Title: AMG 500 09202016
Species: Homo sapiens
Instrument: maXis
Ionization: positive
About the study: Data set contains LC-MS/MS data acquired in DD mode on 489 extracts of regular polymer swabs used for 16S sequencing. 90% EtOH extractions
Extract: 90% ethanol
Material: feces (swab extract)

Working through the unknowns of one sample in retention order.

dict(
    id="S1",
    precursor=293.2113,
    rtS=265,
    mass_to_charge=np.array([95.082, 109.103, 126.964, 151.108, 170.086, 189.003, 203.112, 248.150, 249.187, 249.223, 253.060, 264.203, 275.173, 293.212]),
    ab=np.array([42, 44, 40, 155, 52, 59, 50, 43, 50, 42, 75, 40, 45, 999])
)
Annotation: Unknown.

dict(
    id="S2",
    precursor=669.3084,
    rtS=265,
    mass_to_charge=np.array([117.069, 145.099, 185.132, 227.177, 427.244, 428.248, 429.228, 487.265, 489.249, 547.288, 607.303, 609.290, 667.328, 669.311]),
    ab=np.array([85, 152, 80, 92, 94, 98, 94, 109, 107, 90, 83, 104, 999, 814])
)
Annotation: By mass alone: 117.069 C9H9+.

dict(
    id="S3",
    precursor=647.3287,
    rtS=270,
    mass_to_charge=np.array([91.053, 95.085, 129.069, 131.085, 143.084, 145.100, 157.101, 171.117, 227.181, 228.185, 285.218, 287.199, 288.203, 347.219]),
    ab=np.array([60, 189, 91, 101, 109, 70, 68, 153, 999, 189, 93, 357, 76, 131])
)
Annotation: By mass alone: 145.100 C11H13+, 131.085 C10H11+, 129.069 C10H9+, 95.085 C7H11+.

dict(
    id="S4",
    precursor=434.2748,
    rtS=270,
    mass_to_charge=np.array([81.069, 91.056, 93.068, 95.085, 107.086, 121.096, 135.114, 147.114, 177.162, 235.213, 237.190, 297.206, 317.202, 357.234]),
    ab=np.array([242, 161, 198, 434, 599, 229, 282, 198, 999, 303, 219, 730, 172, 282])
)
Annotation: Best ion formula, uncertain: C21H40NO8+.

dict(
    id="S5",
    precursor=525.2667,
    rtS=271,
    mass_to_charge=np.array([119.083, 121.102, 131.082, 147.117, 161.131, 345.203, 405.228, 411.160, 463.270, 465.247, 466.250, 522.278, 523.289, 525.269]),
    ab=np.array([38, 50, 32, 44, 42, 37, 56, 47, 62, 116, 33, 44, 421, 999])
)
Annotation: By mass alone: 161.131 C12H17+.

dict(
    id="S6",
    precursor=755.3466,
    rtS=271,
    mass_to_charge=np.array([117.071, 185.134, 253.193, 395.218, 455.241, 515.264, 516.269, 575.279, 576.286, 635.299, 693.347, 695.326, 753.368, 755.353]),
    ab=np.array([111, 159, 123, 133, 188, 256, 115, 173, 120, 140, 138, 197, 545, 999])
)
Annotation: Losses from the precursor: C6H12O6 to 575.279.

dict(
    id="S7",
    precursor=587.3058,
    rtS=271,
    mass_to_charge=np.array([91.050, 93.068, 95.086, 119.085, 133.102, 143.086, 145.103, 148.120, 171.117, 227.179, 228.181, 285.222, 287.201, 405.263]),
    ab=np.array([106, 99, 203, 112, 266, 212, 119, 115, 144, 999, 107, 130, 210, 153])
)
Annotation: Best ion formula, uncertain: C29H47O12+. This scan alone may not settle the call.
Assigned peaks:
m/z 95.086 C7H11+
m/z 119.085 C9H11+
m/z 143.086 C11H11+
m/z 227.179 C17H23+

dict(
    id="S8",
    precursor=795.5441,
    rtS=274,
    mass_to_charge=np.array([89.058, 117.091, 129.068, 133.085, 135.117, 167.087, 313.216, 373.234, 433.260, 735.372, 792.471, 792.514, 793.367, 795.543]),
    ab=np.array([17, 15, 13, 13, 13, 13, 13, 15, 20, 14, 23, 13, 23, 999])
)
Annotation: Best ion formula, uncertain: C39H80NaO14+. This ion alone may not settle the call.

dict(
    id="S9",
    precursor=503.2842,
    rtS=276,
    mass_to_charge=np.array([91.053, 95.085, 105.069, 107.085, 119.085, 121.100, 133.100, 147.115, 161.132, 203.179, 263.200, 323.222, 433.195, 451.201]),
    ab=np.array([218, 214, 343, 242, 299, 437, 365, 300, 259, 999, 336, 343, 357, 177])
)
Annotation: By mass alone: 161.132 C12H17+, 133.100 C10H13+, 121.100 C9H13+, 119.085 C9H11+, 107.085 C8H11+, 105.069 C8H9+, 95.085 C7H11+.

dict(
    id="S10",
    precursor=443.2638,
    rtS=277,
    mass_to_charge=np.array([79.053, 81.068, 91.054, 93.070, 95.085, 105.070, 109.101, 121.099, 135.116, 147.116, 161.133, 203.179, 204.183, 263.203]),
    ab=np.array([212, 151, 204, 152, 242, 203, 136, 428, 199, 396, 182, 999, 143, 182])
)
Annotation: Best ion formula, uncertain: C23H39O8+.
Assigned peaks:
m/z 79.053 C6H7+
m/z 91.054 C7H7+
m/z 93.070 C7H9+
m/z 95.085 C7H11+
m/z 109.101 C8H13+
m/z 135.116 C10H15+
m/z 147.116 C11H15+
m/z 203.179 C15H23+
Structure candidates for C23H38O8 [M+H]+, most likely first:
0.11 Cochliobolin E, CC(=O)OCC1C2C(COC3OC(CO)C(O)C(O)C3O)=C(C)C1(C)CCC2C(C)C
0.89 none of these

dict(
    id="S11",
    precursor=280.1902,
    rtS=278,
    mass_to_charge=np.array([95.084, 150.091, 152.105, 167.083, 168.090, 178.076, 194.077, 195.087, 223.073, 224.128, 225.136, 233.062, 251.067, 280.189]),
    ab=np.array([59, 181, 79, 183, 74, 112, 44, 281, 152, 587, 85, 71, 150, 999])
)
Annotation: Likely formula C16H25NO3 ([M+H]+, ion C16H26NO3+).

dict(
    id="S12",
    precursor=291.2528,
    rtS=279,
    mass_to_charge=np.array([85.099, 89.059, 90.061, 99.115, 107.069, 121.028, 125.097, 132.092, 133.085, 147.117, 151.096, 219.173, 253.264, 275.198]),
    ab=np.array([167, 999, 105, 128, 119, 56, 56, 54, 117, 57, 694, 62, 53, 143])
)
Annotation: Likely formula C16H34O4 ([M+H]+, ion C16H35O4+). Likely class: Organooxygen compounds. This scan alone may not settle the call.
Assigned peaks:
m/z 107.069 C4H11O3+
m/z 147.117 C11H15+
m/z 151.096 C6H15O4+
Structure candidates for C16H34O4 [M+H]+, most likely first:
0.35 2-[2-(2-decoxyethoxy)ethoxy]ethanol, CCCCCCCCCCOCCOCCOCCO
0.04 2-[2-[2-(7-methylnonoxy)ethoxy]ethoxy]ethanol, CCC(C)CCCCCCOCCOCCOCCO
0.03 2-[2-[2-(3-methylnonoxy)ethoxy]ethoxy]ethanol, CCCCCCC(C)CCOCCOCCOCCO
0.03 2-[2-[2-(4-methylnonoxy)ethoxy]ethoxy]ethanol, CCCCCC(C)CCCOCCOCCOCCO
0.55 none of these

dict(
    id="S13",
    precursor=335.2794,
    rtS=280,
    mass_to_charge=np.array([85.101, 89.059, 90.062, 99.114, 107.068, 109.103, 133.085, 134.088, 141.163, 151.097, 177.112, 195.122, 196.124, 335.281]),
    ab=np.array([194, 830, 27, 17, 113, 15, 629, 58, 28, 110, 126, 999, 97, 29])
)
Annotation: [M+H]+ of C18H38O5; a weak lead is 2-[2-[2-(2-decoxyethoxy)ethoxy]ethoxy]ethanol, CCCCCCCCCCOCCOCCOCCOCCO or something close to it. Likely class: Organooxygen compounds.
Assigned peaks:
m/z 85.101 C6H13+
m/z 195.122 C8H19O5+
m/z 335.281 precursor
Structure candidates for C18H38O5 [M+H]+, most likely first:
0.56 2-[2-[2-(2-decoxyethoxy)ethoxy]ethoxy]ethanol, CCCCCCCCCCOCCOCCOCCOCCO
0.06 2-[2-[2-[2-(3-methylnonoxy)ethoxy]ethoxy]ethoxy]ethanol, CCCCCCC(C)CCOCCOCCOCCOCCO
0.03 2-[2-[2-[2-(2-methylnonoxy)ethoxy]ethoxy]ethoxy]ethanol, CCCCCCCC(C)COCCOCCOCCOCCO
0.35 none of these

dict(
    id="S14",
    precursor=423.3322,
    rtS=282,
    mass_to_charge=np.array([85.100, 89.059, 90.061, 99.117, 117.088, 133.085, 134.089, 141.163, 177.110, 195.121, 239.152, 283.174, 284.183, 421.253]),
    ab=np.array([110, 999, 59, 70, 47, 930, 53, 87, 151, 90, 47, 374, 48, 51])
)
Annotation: [M+H]+ of C22H46O7; a weak lead is CCCCCCCCCCOCCOCCOCCOCCOCCOCCO or something close to it. Likely class: Organooxygen compounds.
Assigned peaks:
m/z 85.100 C6H13+
m/z 89.059 C4H9O2+
m/z 99.117 C7H15+
m/z 133.085 C6H13O3+
m/z 141.163 C10H21+
m/z 195.121 C8H19O5+
m/z 283.174 C12H27O7+
Structure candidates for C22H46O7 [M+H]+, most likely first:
0.62 CCCCCCCCCCOCCOCCOCCOCCOCCOCCO
0.05 CCCCCC(CCC)COCCOCCOCCOCCOCCOCCO
0.33 none of these

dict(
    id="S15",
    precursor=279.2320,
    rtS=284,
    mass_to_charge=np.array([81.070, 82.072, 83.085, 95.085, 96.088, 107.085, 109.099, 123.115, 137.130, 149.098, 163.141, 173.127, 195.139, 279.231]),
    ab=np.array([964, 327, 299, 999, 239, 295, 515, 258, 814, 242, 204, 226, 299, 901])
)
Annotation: Composition C18H31O2+; not identified further.

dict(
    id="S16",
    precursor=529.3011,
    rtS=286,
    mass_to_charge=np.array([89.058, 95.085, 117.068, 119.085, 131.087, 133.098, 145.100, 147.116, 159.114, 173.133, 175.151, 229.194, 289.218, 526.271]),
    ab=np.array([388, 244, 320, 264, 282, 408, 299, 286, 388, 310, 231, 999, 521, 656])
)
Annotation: By mass alone: 147.116 C11H15+, 145.100 C11H13+, 119.085 C9H11+, 95.085 C7H11+.

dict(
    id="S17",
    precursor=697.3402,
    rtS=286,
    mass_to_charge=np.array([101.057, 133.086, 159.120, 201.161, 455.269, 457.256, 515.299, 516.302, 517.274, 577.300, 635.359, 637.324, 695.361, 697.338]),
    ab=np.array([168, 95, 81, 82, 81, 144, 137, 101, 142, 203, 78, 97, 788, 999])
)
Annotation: Best ion formula, uncertain: C35H53O14+. This scan alone may not settle the call.

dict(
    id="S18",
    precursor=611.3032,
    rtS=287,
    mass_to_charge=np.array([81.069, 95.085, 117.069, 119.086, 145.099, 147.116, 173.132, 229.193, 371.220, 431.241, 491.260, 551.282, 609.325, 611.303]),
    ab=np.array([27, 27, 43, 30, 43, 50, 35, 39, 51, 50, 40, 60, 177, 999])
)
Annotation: By mass alone: 173.132 C13H17+, 147.116 C11H15+, 117.069 C9H9+, 95.085 C7H11+, 81.069 C6H9+.

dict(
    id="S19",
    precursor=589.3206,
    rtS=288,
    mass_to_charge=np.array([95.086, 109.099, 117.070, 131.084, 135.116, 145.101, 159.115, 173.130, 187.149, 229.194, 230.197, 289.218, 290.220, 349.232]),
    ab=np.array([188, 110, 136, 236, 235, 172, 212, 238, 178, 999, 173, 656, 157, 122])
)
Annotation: By mass alone: 145.101 C11H13+, 135.116 C10H15+, 131.084 C10H11+, 117.070 C9H9+.

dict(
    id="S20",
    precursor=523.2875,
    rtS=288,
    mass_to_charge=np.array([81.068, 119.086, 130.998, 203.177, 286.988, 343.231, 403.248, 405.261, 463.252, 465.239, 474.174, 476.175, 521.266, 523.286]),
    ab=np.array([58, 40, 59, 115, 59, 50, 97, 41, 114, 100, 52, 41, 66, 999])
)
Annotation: Unassigned.

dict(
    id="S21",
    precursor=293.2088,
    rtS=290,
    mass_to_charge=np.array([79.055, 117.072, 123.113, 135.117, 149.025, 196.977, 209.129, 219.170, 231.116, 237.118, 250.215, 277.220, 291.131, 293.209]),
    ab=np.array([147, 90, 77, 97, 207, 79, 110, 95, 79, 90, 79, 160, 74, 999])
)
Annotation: Best ion formula, uncertain: C16H30NaO3+. This ion alone may not settle the call.

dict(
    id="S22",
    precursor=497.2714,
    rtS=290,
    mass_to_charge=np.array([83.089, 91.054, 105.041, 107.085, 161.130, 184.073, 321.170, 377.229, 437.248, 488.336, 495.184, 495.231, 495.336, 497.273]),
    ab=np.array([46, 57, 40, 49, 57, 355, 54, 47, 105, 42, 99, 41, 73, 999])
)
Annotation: Losses from the precursor: C2H4O2 to 437.248. By mass alone: 107.085 C8H11+, 91.054 C7H7+. Often a marker: 91.054 (benzyl or tropylium); isomers are possible.

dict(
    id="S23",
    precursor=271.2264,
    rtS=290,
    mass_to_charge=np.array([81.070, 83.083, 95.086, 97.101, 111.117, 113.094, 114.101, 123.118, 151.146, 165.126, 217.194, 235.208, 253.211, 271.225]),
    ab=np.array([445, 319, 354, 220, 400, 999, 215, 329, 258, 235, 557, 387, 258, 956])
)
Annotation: Composition C16H31O3+; not identified further. This scan alone may not settle the call.

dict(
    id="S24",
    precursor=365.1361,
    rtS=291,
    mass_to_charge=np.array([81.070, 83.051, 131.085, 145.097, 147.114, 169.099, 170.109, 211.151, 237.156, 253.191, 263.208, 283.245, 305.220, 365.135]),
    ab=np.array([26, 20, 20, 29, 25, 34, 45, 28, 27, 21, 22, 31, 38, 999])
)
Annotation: Best ion formula, uncertain: C20H22NaO5+.

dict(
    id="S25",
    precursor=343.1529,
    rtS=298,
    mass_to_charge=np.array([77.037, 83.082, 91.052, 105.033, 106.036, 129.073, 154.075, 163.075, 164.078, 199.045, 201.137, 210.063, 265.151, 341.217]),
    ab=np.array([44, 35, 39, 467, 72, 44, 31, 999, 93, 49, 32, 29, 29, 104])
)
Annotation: Tentatively Di(propylene glycol) dibenzoate, CC(COCC(C)OC(=O)c1ccccc1)OC(=O)c1ccccc1 (C20H22O5, [M+H]+). Likely class: Benzene and substituted derivatives. This scan alone may not settle the call.
Assigned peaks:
m/z 105.033 C7H5O+
m/z 163.075 C10H11O2+
Structure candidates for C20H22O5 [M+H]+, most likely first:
0.61 Di(propylene glycol) dibenzoate, CC(COCC(C)OC(=O)c1ccccc1)OC(=O)c1ccccc1
0.07 2-(2-benzoyloxypropoxy)propyl benzoate, CC(COC(=O)c1ccccc1)OCC(C)OC(=O)c1ccccc1
0.06 3-(3-benzoyloxypropoxy)propyl benzoate, O=C(OCCCOCCCOC(=O)c1ccccc1)c1ccccc1
0.06 2-(1-benzoyloxypropan-2-yloxy)propyl benzoate, CC(COC(=O)c1ccccc1)OC(C)COC(=O)c1ccccc1
0.20 none of these

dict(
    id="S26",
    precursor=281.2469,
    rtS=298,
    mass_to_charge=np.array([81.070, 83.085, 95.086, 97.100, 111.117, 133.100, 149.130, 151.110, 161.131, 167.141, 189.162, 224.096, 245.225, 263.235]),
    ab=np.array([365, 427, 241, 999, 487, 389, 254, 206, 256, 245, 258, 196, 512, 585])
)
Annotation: Likely formula C18H32O2 ([M+H]+, ion C18H33O2+). Likely class: Fatty Acyls.
Assigned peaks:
m/z 81.070 C6H9+
m/z 83.085 C6H11+
m/z 95.086 C7H11+
m/z 97.100 C7H13+
m/z 111.117 C8H15+
m/z 133.100 C10H13+
m/z 151.110 C10H15O+
m/z 245.225 C18H29+ loss of 2 H2O
m/z 263.235 C18H31O+ loss of H2O

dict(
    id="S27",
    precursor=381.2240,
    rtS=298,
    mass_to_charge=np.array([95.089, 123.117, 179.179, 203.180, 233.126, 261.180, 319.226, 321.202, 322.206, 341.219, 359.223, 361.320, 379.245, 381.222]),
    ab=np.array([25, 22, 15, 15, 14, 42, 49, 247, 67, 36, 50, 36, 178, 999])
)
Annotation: Best ion formula, uncertain: C19H34NaO6+.

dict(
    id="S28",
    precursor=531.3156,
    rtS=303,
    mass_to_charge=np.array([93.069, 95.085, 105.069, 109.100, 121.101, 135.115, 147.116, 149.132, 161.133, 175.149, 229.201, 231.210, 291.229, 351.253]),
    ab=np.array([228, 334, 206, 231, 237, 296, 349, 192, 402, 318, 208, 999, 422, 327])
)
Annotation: Likely formula C27H46O10 ([M+H]+, ion C27H47O10+).
Assigned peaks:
m/z 93.069 C7H9+
m/z 95.085 C7H11+
m/z 105.069 C8H9+
m/z 109.100 C8H13+
m/z 121.101 C9H13+
m/z 147.116 C11H15+
m/z 149.132 C11H17+
m/z 161.133 C12H17+
m/z 231.210 C17H27+

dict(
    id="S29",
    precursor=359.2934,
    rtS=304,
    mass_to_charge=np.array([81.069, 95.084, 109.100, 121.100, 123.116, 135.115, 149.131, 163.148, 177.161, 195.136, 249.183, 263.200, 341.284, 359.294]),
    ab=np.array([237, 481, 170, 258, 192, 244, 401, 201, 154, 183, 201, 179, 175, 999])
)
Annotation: Composition C24H39O2+; not identified further. This scan alone may not settle the call.
Assigned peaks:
m/z 81.069 C6H9+
m/z 95.084 C7H11+
m/z 121.100 C9H13+
m/z 123.116 C9H15+
m/z 135.115 C10H15+
m/z 149.131 C11H17+
m/z 195.136 C12H19O2+
m/z 249.183 C16H25O2+
m/z 263.200 C17H27O2+ loss of C7H12
m/z 359.294 precursor
